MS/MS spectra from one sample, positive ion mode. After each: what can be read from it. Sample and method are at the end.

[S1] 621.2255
100.0758 11 C5H10NO+
186.0762 7 C8H12NO4+
215.1029 100 C9H15N2O4+
216.1065 5
233.1134 20 C9H17N2O5+
325.1033 12 C14H17N2O7+
335.0876 11 C15H15N2O7+
371.1089 6 C15H19N2O9+
389.1194 24 C15H21N2O10+
549.1831 5
567.1938 7 C24H31N4O12+
585.2043 4 C24H33N4O13+
603.2150 7 C24H35N4O14+
621.2255 15 precursor
Ion formula probably C24H37N4O15+. Confidence 0.58. Observed at 79 s.

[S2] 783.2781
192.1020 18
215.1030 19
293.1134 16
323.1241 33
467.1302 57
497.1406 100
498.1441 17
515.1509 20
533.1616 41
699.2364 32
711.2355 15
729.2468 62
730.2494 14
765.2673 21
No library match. No confident formula. Mass differences fit H2O to 765.2673, 3 H2O to 729.2468. Observed at 81 s.

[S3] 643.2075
138.0550 7 C7H8NO2+
237.0848 10 C9H14N2NaO4+
255.0955 41 C9H16N2NaO5+
279.0953 9 C11H16N2NaO5+
297.1062 4 C11H18N2NaO6+
339.1161 6
365.0960 4
369.0909 73 C13H18N2NaO9+
370.0929 6
393.0902 5
411.1016 100 C15H20N2NaO10+
412.1045 9
429.1128 13
643.2078 28 precursor
Ion formula probably C24H36N4NaO15+. Confidence 0.61. Observed at 81 s.

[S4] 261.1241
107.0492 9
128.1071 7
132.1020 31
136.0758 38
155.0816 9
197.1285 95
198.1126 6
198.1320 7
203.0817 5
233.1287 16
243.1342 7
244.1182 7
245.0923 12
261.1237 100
Composition C14H17N2O3+; not identified further. Observed at 82 s.

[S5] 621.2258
100.0757 11 C5H10NO+
116.0343 4 C4H6NO3+
186.0763 7 C8H12NO4+
215.1029 100 C9H15N2O4+
216.1064 5
233.1135 21 C9H17N2O5+
325.1032 12 C14H17N2O7+
335.0877 11 C15H15N2O7+
371.1090 7 C15H19N2O9+
389.1194 22 C15H21N2O10+
549.1830 6
567.1938 7 C24H31N4O12+
603.2150 7 C24H35N4O14+
621.2254 15 precursor
Ion formula probably C24H37N4O15+. Confidence 0.59. Observed at 89 s.

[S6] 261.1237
107.0492 7 C7H7O+
128.1071 2
132.1019 2
136.0758 47 C8H10NO+
137.0791 2
147.0441 3 C9H7O2+
155.0816 9 C7H11N2O2+
197.1285 10
227.1054 4
230.1291 2
233.1287 11 C13H17N2O2+
242.1290 20
243.1328 6
261.1237 100 precursor
Likely cyclo(tyrosyl-prolyl), O=C1NC(Cc2ccc(O)cc2)C(=O)N2CCCC12 or a close isomer (C14H16N2O3, [M+H]+). Likely class: Carboxylic acids and derivatives. Confidence 0.78. Observed at 92 s.
Structure candidates for C14H16N2O3 [M+H]+, most likely first: cyclo(tyrosyl-prolyl), O=C1NC(Cc2ccc(O)cc2)C(=O)N2CCCC12 (0.78); something else (0.22)

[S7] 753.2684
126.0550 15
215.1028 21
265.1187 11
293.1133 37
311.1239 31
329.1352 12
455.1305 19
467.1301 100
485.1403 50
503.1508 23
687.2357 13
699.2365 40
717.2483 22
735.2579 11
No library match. Ranked ion formulas (unconfirmed): C29H45N4O19+ (96% of fragment height). Mass differences fit H2O to 735.2579, 2 H2O to 717.2483, 3 H2O to 699.2365. Small ions: 126.0550 C6H8NO2+. Observed at 94 s.

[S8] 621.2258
100.0757 11 C5H10NO+
116.0343 4 C4H6NO3+
186.0761 8 C8H12NO4+
215.1028 100 C9H15N2O4+
216.1065 5
233.1134 20 C9H17N2O5+
325.1032 12 C14H17N2O7+
335.0875 11 C15H15N2O7+
371.1089 6 C15H19N2O9+
389.1193 27 C15H21N2O10+
549.1830 5
567.1937 7 C24H31N4O12+
603.2149 7 C24H35N4O14+
621.2253 17 precursor
Ion formula probably C24H37N4O15+. Confidence 0.58. Observed at 95 s.

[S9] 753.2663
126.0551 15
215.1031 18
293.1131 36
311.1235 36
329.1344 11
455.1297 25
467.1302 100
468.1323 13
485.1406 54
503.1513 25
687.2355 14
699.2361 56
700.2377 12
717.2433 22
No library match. Ranked ion formulas (unconfirmed): C41H41N2O12+ (100% of fragment height). The first would be C41H40N2O12 as [M+H]+. Assuming C41H41N2O12+: assigned ions: 717.2433 C41H37N2O10+, 699.2361 C41H35N2O9+, 687.2355 C40H35N2O9+, 503.1513 C32H23O6+, 467.1302 C20H23N2O11+, 329.1344 C14H21N2O7+, 311.1235 C14H19N2O6+, 293.1131 C14H17N2O5+, 215.1031 C9H15N2O4+, 126.0551 C6H8NO2+. Mass differences fit 3 H2O to 699.2361. Observed at 96 s.

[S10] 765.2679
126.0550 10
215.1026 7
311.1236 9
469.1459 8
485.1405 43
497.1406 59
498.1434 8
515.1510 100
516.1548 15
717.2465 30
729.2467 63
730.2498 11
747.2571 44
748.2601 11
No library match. No confident formula. Mass differences fit H2O to 747.2571, 2 H2O to 729.2467. Small ions: 126.0550 C6H8NO2+. Observed at 97 s.

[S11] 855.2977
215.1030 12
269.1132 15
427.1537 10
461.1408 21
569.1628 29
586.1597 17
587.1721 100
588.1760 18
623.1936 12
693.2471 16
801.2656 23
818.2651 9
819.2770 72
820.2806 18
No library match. No confident formula. Mass differences fit 2 H2O to 819.2770, 3 H2O to 801.2656, C6H10O5 to 693.2471. Observed at 100 s.

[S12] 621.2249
100.0758 9 C5H10NO+
116.0341 5 C4H6NO3+
186.0764 9 C8H12NO4+
215.1030 100 C9H15N2O4+
216.1065 5
233.1134 20 C9H17N2O5+
325.1033 14 C14H17N2O7+
335.0879 10 C15H15N2O7+
371.1087 6 C15H19N2O9+
389.1195 23 C15H21N2O10+
549.1824 5
567.1948 8 C24H31N4O12+
603.2167 6 C24H35N4O14+
621.2247 15 precursor
Ion formula probably C24H37N4O15+. Confidence 0.59. Observed at 100 s.

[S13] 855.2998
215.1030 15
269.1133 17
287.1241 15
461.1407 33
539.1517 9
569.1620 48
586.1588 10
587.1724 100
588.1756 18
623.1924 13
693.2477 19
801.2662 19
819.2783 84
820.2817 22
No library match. No confident formula. Mass differences fit 2 H2O to 819.2783, 3 H2O to 801.2662, C6H10O5 to 693.2477. Observed at 101 s.

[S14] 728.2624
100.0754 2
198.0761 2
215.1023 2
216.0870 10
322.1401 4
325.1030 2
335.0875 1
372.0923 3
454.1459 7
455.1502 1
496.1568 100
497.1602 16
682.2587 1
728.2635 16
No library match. No confident formula. Observed at 102 s.

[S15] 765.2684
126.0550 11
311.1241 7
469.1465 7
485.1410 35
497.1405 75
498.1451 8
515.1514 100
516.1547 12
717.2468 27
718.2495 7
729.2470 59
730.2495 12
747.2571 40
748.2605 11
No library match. No confident formula. Mass differences fit H2O to 747.2571, 2 H2O to 729.2470. Small ions: 126.0550 C6H8NO2+. Observed at 102 s.

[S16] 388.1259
117.0546 1
254.0675 100 C12H8N5O2+
255.0528 1
255.0712 7
370.1152 1
388.1255 100 precursor
[M+H]+ of C17H17N5O6; a weak lead is Cc1cc2nc3c(=O)[nH]c(=O)nc-3n(CC(O)C(O)C(O)CO)c2cc1C#N or something close to it. Likely class: Pteridines and derivatives. Confidence 0.51. Observed at 112 s.
Structure candidates for C17H17N5O6 [M+H]+, most likely first: Cc1cc2nc3c(=O)[nH]c(=O)nc-3n(CC(O)C(O)C(O)CO)c2cc1C#N (0.30); [C-]#[N+]c1cc2c(cc1C)nc1c(=O)[nH]c(=O)nc-1n2CC(O)C(O)C(O)CO (0.16); something else (0.54)

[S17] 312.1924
116.0707 23 C5H10NO2+
124.0758 8 C7H10NO+
126.0550 18 C6H8NO2+
128.0707 14 C6H10NO2+
138.0550 20 C7H8NO2+
152.0708 5 C8H10NO2+
169.1337 100 C9H17N2O+
170.0813 81 C8H12NO3+
170.1369 6
190.0864 7
197.1286 55 C10H17N2O2+
249.1236 6 C13H17N2O3+
253.1185 17 C12H17N2O4+
295.1291 25
Ion formula probably C15H26N3O4+. Confidence 0.57. Observed at 113 s.
Structure candidates for C15H25N3O4 [M+H]+, most likely first: Pro-Val-Pro, CC(C)C(NC(=O)C1CCCN1)C(=O)N1CCCC1C(=O)O (0.33); something else (0.67)

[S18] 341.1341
152.0708 44 C8H10NO2+
164.9999 6
176.0708 5 C10H10NO2+
178.0864 4
180.0656 75 C9H10NO3+
181.0690 4
188.0708 22 C11H10NO2+
206.0814 31 C11H12NO3+
224.0920 100 C11H14NO4+
225.0956 8
295.1653 3
305.1135 10 C15H17N2O5+
309.1059 9
341.1318 10 precursor
Likely formula C15H20N2O7 ([M+H]+, ion C15H21N2O7+). Confidence 0.71. Observed at 121 s.

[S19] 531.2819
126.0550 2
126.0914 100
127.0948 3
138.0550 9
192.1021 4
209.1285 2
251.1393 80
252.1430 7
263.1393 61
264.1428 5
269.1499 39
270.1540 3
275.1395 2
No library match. Ranked ion formulas (unconfirmed): C27H39N4O7+ (96% of fragment height). Small ions: 138.0550 C7H8NO2+, 126.0914 C7H12NO+. Observed at 125 s.

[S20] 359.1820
126.0914 22 C7H12NO+
128.1071 50 C7H14NO+
132.1020 18 C6H14NO2+
158.0967 16 C11H12N+
183.1494 31 C10H19N2O+
184.0969 17 C9H14NO3+
185.1649 17 C10H21N2O+
205.0821 27 C7H13N2O5+
242.1025 22 C11H16NO5+
263.1393 25 C14H19N2O3+
267.1707 17 C14H23N2O3+
305.1499 59 C16H21N2O4+
323.1605 100 C16H23N2O5+
341.1705 20 C16H25N2O6+
Likely formula C16H26N2O7 ([M+H]+, ion C16H27N2O7+). Confidence 0.84. Observed at 125 s.

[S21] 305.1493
112.0758 100 C6H10NO+
113.0791 4
128.1070 4 C7H14NO+
146.0966 2
148.0606 3
188.0707 4 C11H10NO2+
205.0974 4 C11H13N2O2+
208.0971 17 C11H14NO3+
259.1445 12 C15H19N2O2+
263.1394 15 C14H19N2O3+
264.1428 5
265.1162 8
287.1395 5 C16H19N2O3+
305.1489 44 precursor
Likely formula C16H20N2O4 ([M+H]+, ion C16H21N2O4+). Confidence 0.75. Observed at 126 s.
Structure candidates for C16H20N2O4 [M+H]+, most likely first: CC(=O)N1CCCC1C(=O)NC(Cc1ccccc1)C(=O)O (0.11); something else (0.89)

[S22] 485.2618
129.0659 3
132.1020 30 C6H14NO2+
133.1054 1
141.0659 2
197.1286 67 C10H17N2O2+
198.1321 4
225.1236 11 C11H17N2O3+
243.1342 100 C11H19N2O4+
244.1378 7
385.2560 2
Ion formula probably C22H37N4O8+. Confidence 0.90. Observed at 127 s.

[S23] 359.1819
126.0914 22 C7H12NO+
128.1071 44 C7H14NO+
150.0586 20
158.0967 14 C11H12N+
183.1494 26 C10H19N2O+
205.0822 15 C7H13N2O5+
263.1394 34 C14H19N2O3+
267.1706 20 C14H23N2O3+
279.1705 13 C15H23N2O3+
293.1497 13 C15H21N2O4+
297.1814 20 C15H25N2O4+
305.1499 52 C16H21N2O4+
323.1605 100 C16H23N2O5+
341.1704 15 C16H25N2O6+
Likely formula C16H26N2O7 ([M+H]+, ion C16H27N2O7+). Confidence 0.85. Observed at 131 s.

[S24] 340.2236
111.0442 4 C6H7O2+
152.0708 16 C8H10NO2+
167.1544 100 C10H19N2+
168.1578 7
180.0657 22 C9H10NO3+
188.0708 6
195.1493 89 C11H19N2O+
196.1527 7
206.0814 9
223.1444 82 C12H19N2O2+
224.0920 33 C11H14NO4+
224.1477 7
243.1706 27 C12H23N2O3+
340.2234 21 precursor
Ion formula probably C17H30N3O4+. Confidence 0.78. Observed at 131 s.

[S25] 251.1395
124.0394 13 C6H6NO2+
126.0915 3
128.1071 29 C7H14NO+
138.0550 4 C7H8NO2+
148.1122 24 C10H14N+
174.0915 2
183.1494 2
190.1228 4
191.1180 2
192.1020 6 C11H14NO2+
205.0974 5 C11H13N2O2+
207.1494 4
211.1443 100
251.1392 35 precursor
Composition C13H19N2O3+; not identified further. This scan alone may not settle the call. Confidence 0.94. Observed at 135 s.

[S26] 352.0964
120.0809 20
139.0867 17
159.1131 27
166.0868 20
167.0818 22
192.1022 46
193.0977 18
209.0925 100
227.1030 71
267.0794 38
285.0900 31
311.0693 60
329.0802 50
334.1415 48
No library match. Ranked ion formulas (unconfirmed): C15H18N3O5S+ (84% of fragment height). The first would be C15H17N3O5S as [M+H]+. Assuming C15H18N3O5S+: fragment formulas: 311.0693 C13H15N2O5S+, 285.0900 C12H17N2O4S+, 267.0794 C12H15N2O3S+, 227.1030 C10H15N2O4+, 209.0925 C10H13N2O3+, 193.0977 C10H13N2O2+, 192.1022 C11H14NO2+, 167.0818 C8H11N2O2+, 166.0868 C9H12NO2+, 139.0867 C7H11N2O+, 120.0809 C8H10N+. Observed at 136 s.

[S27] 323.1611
120.0809 10 C8H10N+
126.0915 84 C7H12NO+
137.0459 7
138.0550 11 C7H8NO2+
142.0864 20 C7H12NO2+
162.0915 9 C10H12NO+
182.0813 100 C9H12NO3+
183.0847 5
191.1180 4 C11H15N2O+
192.1021 10 C11H14NO2+
194.0813 14 C10H12NO3+
251.1393 94 C13H19N2O3+
252.1428 8
323.1606 8 precursor
Ion formula probably C16H23N2O5+. Confidence 0.83. Observed at 138 s.

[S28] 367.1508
100.0758 10 C5H10NO+
110.0602 10 C6H8NO+
124.0758 81 C7H10NO+
126.0550 42 C6H8NO2+
126.0914 13 C7H12NO+
142.0864 62 C7H12NO2+
166.0725 52
170.0813 96 C8H12NO3+
182.0813 80 C9H12NO3+
249.1237 10 C13H17N2O3+
251.1393 34 C13H19N2O3+
295.1292 100 C14H19N2O5+
323.1604 10 C16H23N2O5+
349.1396 10 C17H21N2O6+
Likely formula C17H22N2O7 ([M+H]+, ion C17H23N2O7+). Confidence 0.84. Observed at 144 s.

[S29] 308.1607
126.0550 13 C6H8NO2+
127.0502 5 C5H7N2O2+
155.1180 13 C8H15N2O+
164.0707 5 C9H10NO2+
183.1130 100 C9H15N2O2+
184.1164 6
192.1020 9 C11H14NO2+
192.9948 5
220.1335 4 C13H18NO2+
237.1236 10 C12H17N2O3+
280.1652 4 C14H22N3O3+
290.1026 7
290.1505 5 C15H20N3O3+
308.1608 82 precursor
Ion formula probably C15H22N3O4+. Confidence 0.85. Observed at 146 s.

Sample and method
Source: Herbiconiux sp. YR403
MS platform: Q Exactive
Study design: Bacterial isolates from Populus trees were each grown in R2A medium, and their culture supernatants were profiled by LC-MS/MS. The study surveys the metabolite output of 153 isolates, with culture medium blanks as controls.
Extract: methanol-water (1:1)
Method: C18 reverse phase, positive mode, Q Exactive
Medium: R2A
Material: culture supernatant
Strain: Herbiconiux sp. YR403
Dataset: Populus trees 153 microbial isolates
Tags: Populus tree, Plant-microbiome
Repository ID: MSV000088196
